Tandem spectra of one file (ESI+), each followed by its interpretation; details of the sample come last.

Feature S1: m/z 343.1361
[181.050, 100%]
[163.075, 85%] (C10H11O2+)
[325.091, 52%]
[105.033, 29%] (C7H5O+)
[164.078, 18%]
[199.058, 15%]
[326.091, 15%]
[137.058, 14%] (C8H9O2+)
[153.052, 10%]
[182.051, 10%]
[155.065, 9%]
[341.159, 9%]
[140.047, 8%] (C10H6N+)
[267.155, 7%]
Annotation: Tentative composition C17H19N4O4+. A better scan would help confirm this. Estimated probability 0.55. tR 171 s.

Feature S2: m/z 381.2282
[149.059, 100%] (C9H9O2+)
[105.034, 81%] (C7H5O+)
[215.127, 66%] (C11H19O4+)
[216.128, 15%]
[379.112, 11%]
[150.062, 10%]
[119.086, 9%] (C9H11+)
[361.229, 8%]
[106.037, 7%]
[190.107, 7%]
[259.155, 7%] (C13H23O5+)
[163.076, 6%] (C10H11O2+)
[214.083, 6%]
[365.275, 6%]
Annotation: Tentative composition C21H33O6+. Estimated probability 0.58. tR 298 s.
Possible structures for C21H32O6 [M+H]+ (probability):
- 2-[2-(3-ethoxycarbonylheptan-3-yloxy)ethoxy]ethyl benzoate, CCCCC(CC)(OCCOCCOC(=O)c1ccccc1)C(=O)OCC, p=0.08
- 2-[2-[2-(2-ethylhexanoyloxy)ethoxy]ethoxy]ethyl benzoate, CCCCC(CC)C(=O)OCCOCCOCCOC(=O)c1ccccc1, p=0.06
- not listed, p=0.86

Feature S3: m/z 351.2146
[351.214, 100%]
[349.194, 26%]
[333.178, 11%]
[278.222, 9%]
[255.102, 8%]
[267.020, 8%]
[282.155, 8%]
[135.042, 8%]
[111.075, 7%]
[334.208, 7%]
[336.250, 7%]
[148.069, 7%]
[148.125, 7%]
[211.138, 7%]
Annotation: Tentative composition C18H32NaO5+. This ion alone may not settle the call. tR 263 s.

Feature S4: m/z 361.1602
[163.075, 100%] (C10H11O2+)
[164.076, 19%]
[105.034, 17%] (C7H5O+)
[106.037, 9%]
[341.201, 8%]
[209.109, 7%]
[183.103, 7%]
[311.237, 7%]
[329.247, 7%]
[125.094, 7%] (C8H13O+)
[272.175, 6%]
[309.202, 6%]
[131.091, 6%]
[147.117, 5%] (C11H15+)
Annotation: Tentative composition C20H25O6+. This ion alone may not settle the call. Estimated probability 0.69. tR 251 s.

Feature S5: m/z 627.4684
[325.199, 100%] (C18H29O5+)
[326.203, 27%]
[243.143, 11%]
[327.208, 9%]
[305.841, 8%]
[283.156, 8%]
[291.150, 8%]
[608.454, 8%]
[221.143, 7%]
[537.861, 7%]
[209.192, 7%]
[318.349, 7%]
[147.098, 7%]
[154.093, 7%]
Annotation: Tentatively CCCCCCCCCCCCOCCOCCOCCOCCOCCOCCOCCOCCOCCOCCO or a related isomer (C32H66O11, [M+H]+). A better scan would help confirm this. Estimated probability 0.65. tR 404 s.
Possible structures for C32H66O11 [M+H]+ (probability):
- CCCCCCCCCCCCOCCOCCOCCOCCOCCOCCOCCOCCOCCOCCO, p=0.65
- not listed, p=0.35

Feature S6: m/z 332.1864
[149.059, 100%] (C9H9O2+)
[150.064, 22%]
[105.034, 17%] (C7H5O+)
[151.067, 7%]
[211.173, 3%]
[267.232, 3%]
[175.950, 3%]
[184.889, 3%]
[249.145, 3%]
Annotation: Tentative composition C19H26NO4+. Class: Benzene and substituted derivatives. Estimated probability 0.76. tR 568 s.

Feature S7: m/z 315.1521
[149.059, 100%] (C9H9O2+)
[150.063, 21%]
[105.034, 20%] (C7H5O+)
[177.129, 8%]
[154.981, 7%]
[270.296, 7%]
[230.218, 7%]
[229.910, 6%]
[255.268, 6%]
[279.148, 6%]
[313.163, 5%]
Annotation: Tentative composition C17H24NaO4+. Estimated probability 0.54. tR 528 s.
Possible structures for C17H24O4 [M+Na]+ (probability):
- 2-octanoyloxyethyl benzoate, CCCCCCCC(=O)OCCOC(=O)c1ccccc1, p=0.19
- 2-(2-ethylhexanoyloxy)ethyl benzoate, CCCCC(CC)C(=O)OCCOC(=O)c1ccccc1, p=0.05
- not listed, p=0.76

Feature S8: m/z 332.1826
[149.059, 100%] (C9H9O2+)
[105.033, 22%] (C7H5O+)
[150.062, 18%]
[76.919, 5%]
[118.096, 4%]
[290.075, 4%]
[208.879, 4%]
[151.067, 4%]
[156.106, 4%]
[200.060, 4%]
[295.082, 4%]
[106.036, 3%]
[187.074, 3%]
[277.141, 3%]
Annotation: Tentative composition C19H26NO4+. A better scan would help confirm this. Estimated probability 0.69. tR 375 s.

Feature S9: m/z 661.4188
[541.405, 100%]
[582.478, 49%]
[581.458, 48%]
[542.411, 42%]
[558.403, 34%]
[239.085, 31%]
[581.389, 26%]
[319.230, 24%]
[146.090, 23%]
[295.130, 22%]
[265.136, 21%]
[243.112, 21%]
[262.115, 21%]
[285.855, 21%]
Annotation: Tentative composition C31H65O12S+. This ion alone may not settle the call. tR 494 s.

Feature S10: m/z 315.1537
[149.060, 100%] (C9H9O2+)
[105.033, 32%] (C7H5O+)
[150.062, 18%]
[91.055, 9%] (C7H7+)
[119.110, 8%]
[121.030, 8%]
[139.109, 7%]
[185.156, 7%]
[151.149, 7%] (C11H19+)
[150.030, 7%]
[194.126, 7%]
[208.035, 7%]
[106.033, 6%]
[166.969, 6%]
Annotation: Tentative composition C17H24NaO4+. Estimated probability 0.54. tR 373 s.
Possible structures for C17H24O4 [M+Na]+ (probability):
- 2-octanoyloxyethyl benzoate, CCCCCCCC(=O)OCCOC(=O)c1ccccc1, p=0.19
- 2-(2-ethylhexanoyloxy)ethyl benzoate, CCCCC(CC)C(=O)OCCOC(=O)c1ccccc1, p=0.05
- not listed, p=0.76

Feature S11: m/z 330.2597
[149.059, 100%] (C9H9O2+)
[209.115, 26%]
[150.064, 17%]
[105.033, 14%] (C7H5O+)
[295.195, 13%]
[149.095, 12%] (C10H13O+)
[296.196, 12%]
[271.153, 10%]
[75.898, 9%]
[125.101, 9%]
[277.181, 9%]
[213.038, 8%]
[231.111, 8%]
[284.220, 8%] (C16H30NO3+ loss of C2H6O)
Annotation: Tentative composition C18H36NO4+. A better scan would help confirm this. Estimated probability 0.58. tR 229 s.

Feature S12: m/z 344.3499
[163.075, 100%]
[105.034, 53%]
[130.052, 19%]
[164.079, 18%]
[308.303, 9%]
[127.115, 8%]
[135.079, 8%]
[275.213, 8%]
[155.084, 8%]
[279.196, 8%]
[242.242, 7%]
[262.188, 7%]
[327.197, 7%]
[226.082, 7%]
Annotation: Tentative composition C21H46NO2+. A better scan would help confirm this. tR 315 s.

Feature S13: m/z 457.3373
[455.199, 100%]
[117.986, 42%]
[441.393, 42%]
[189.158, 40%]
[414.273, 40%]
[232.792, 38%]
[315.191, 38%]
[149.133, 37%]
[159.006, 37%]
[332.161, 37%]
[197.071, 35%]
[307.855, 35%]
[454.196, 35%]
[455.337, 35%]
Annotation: Tentative composition C24H51NaO4P+. This ion alone may not settle the call. tR 510 s.

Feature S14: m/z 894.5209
[817.383, 100%]
[457.258, 73%]
[818.383, 65%]
[337.212, 59%] (C23H29O2+)
[517.279, 53%]
[479.241, 53%]
[277.195, 44%] (C21H25+)
[207.117, 42%] (C16H15+)
[819.389, 35%]
[167.085, 35%] (C13H11+)
[131.087, 34%]
[195.121, 33%] (C8H19O5+)
[578.299, 31%]
[155.081, 31%]
Annotation: Tentative composition C47H76NO15+. Estimated probability 0.58. tR 343 s.
Possible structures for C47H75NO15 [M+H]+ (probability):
- CC1C=CC=CC=CC=CC=CC=CC=CC(OC2OC(C)C(O)C(N)C2O)CC2OC(O)(CC(O)C(O)CCC(O)CC(O)CC(O)CC(=O)OC(C)C(C)C1O)CC(O)C2C, p=0.38
- not listed, p=0.62

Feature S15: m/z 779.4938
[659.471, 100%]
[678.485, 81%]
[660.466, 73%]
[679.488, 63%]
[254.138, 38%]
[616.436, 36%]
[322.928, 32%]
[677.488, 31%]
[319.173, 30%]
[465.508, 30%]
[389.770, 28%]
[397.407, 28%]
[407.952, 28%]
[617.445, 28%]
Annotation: Tentative composition C38H76KO13+. This ion alone may not settle the call. tR 457 s.

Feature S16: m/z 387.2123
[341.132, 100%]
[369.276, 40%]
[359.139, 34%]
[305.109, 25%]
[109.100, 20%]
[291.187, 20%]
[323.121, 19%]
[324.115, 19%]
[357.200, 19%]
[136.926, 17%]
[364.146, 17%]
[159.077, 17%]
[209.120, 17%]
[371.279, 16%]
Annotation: Tentative composition C23H31O5+. A better scan would help confirm this. tR 332 s.

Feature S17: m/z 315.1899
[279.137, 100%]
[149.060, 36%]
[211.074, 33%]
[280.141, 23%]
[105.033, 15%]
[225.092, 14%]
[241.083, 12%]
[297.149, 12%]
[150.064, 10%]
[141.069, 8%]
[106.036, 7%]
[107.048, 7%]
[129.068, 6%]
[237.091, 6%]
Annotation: Probably not a sample metabolite as such: calcium adduct ion, CaC12H32N2O3Na+. Estimated probability 0.53. tR 202 s.

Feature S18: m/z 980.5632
[903.432, 100%]
[685.324, 53%] (C30H53O17+)
[303.212, 47%]
[143.087, 46%] (C11H11+)
[235.141, 46%]
[130.080, 45%]
[131.083, 41%] (C10H11+)
[221.132, 41%] (C17H17+)
[222.142, 40%]
[625.306, 40%] (C28H49O15+)
[181.095, 39%]
[196.123, 37%]
[193.108, 36%]
[363.228, 36%] (C25H31O2+)
Annotation: Tentative composition C51H82NO17+. Estimated probability 0.64. tR 350 s.
Possible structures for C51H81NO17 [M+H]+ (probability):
- CCCCOC(=O)C1C(O)CC2(O)CC(O)CC(O)C(O)CCC(O)CC(O)CC(=O)OC(C)C(C)C(O)C(C)C=CC=CC=CC=CC=CC=CC=CC(OC3OC(C)C(O)C(N)C3O)CC1O2, p=0.38
- CCCCOC(=O)C1C(O)CC2OC1CC(OC1OC(C)C(O)C(N)C1O)C=CC=CC=CC=CC=CC=CC=CC(C)C(O)C(C)C(C)OC(=O)CC(O)CC(O)CCC(O)C(O)CC(O)C2O, p=0.04
- not listed, p=0.58

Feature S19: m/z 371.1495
[105.033, 100%] (C7H5O+)
[163.076, 93%] (C10H11O2+)
[368.139, 17%]
[106.036, 15%]
[194.976, 15%]
[310.090, 12%]
[309.094, 11%]
[369.139, 11%]
[253.027, 9%]
[293.030, 9%]
[258.007, 8%]
[181.011, 7%] (C8H5O5+)
[277.029, 7%]
[341.037, 7%]
Annotation: Tentative composition C21H23O6+. A better scan would help confirm this. Estimated probability 0.81. tR 365 s.

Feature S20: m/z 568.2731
[149.059, 100%] (C9H9O2+)
[193.085, 54%] (C11H13O3+)
[341.101, 51%]
[105.034, 28%] (C7H5O+)
[342.105, 25%]
[150.062, 17%]
[343.112, 7%]
[194.086, 6%]
[106.035, 5%]
[199.125, 4%]
[566.365, 4%]
[566.325, 4%]
[277.231, 3%]
[243.153, 3%]
Annotation: Tentative composition C28H42NO11+. Estimated probability 0.56. tR 360 s.

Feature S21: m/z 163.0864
[105.033, 100%] (C7H5O+ loss of C2H6N2)
[106.037, 7%]
[117.070, 5%]
[147.014, 5%]
Annotation: C9H11N2O+; most likely C9H10N2O as [M+H]+. No structure assigned. Estimated probability 0.72. tR 357 s.
Possible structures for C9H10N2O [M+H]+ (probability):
- 2-hydrazinylidene-1-phenylpropan-1-one, CC(=NN)C(=O)c1ccccc1, p=0.10
- not listed, p=0.90

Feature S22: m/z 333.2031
[149.060, 100%] (C9H9O2+)
[105.033, 37%] (C7H5O+)
[150.061, 19%]
[106.035, 10%]
[253.214, 10%]
[296.210, 8%]
[151.060, 6%]
[247.219, 6%]
[254.214, 6%]
[313.191, 6%]
[93.076, 6%]
[181.024, 6%]
[206.158, 6%]
[295.311, 6%]
Annotation: Tentative composition C18H30NaO4+. This ion alone may not settle the call. Estimated probability 0.68. tR 358 s.

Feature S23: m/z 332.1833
[149.059, 100%] (C9H9O2+)
[105.034, 21%] (C7H5O+)
[150.063, 13%]
[130.065, 7%] (C9H8N+)
[316.130, 5%]
[149.088, 5%]
[151.064, 5%]
[221.114, 5%] (C13H17O3+)
[220.054, 4%]
[145.048, 4%]
[190.061, 4%]
[191.140, 4%]
[216.043, 4%]
[218.132, 4%]
Annotation: Tentative composition C19H26NO4+. Estimated probability 0.58. tR 54 s.

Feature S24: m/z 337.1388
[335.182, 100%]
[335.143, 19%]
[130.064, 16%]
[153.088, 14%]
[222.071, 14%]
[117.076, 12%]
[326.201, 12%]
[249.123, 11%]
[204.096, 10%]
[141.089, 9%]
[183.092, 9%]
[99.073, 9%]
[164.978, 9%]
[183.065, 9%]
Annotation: Tentative composition C19H22NaO4+. This ion alone may not settle the call. tR 210 s.

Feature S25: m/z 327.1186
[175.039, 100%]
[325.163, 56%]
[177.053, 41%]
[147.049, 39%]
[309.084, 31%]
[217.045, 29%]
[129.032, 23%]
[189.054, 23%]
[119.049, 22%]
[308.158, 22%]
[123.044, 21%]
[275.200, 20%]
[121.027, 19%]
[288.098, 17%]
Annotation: Tentative composition C19H19O5+. A better scan would help confirm this. tR 154 s.

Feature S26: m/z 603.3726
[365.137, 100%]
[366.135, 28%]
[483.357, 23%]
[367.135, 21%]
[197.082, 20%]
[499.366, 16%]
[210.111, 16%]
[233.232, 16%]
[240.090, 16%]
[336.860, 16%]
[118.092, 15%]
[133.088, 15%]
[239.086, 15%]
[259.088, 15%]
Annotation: Tentative composition C28H59O11S+. This ion alone may not settle the call. tR 452 s.

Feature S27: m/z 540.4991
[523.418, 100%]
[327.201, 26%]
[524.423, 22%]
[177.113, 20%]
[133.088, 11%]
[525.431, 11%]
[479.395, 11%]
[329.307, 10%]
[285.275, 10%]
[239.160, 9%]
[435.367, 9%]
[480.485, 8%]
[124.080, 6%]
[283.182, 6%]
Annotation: Tentative composition C33H66NO4+. Some main peaks are unassigned, so the spectrum may be mixed. tR 440 s.

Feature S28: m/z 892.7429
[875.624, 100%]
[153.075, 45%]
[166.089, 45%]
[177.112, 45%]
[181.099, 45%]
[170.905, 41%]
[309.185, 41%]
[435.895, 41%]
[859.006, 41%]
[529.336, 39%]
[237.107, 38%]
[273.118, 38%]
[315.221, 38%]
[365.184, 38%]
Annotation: Tentative composition C57H98NO6+. A better scan would help confirm this. tR 430 s.

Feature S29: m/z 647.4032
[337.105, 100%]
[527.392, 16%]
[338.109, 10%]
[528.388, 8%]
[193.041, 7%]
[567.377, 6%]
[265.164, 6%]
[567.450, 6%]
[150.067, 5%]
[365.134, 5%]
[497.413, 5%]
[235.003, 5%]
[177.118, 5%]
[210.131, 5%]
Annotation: Tentative composition C30H63O12S+. This ion alone may not settle the call. tR 454 s.

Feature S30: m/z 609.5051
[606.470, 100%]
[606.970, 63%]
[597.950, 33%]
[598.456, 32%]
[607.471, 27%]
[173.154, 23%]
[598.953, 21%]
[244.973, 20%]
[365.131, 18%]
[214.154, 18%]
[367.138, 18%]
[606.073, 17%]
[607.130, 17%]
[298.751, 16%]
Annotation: Tentative composition C32H69N2O8+. This ion alone may not settle the call. tR 536 s.

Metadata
Species: Homo sapiens
Acquired on: maXis
Preparation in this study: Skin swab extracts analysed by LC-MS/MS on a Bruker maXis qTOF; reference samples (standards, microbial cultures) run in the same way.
Material: skin swab
Dataset: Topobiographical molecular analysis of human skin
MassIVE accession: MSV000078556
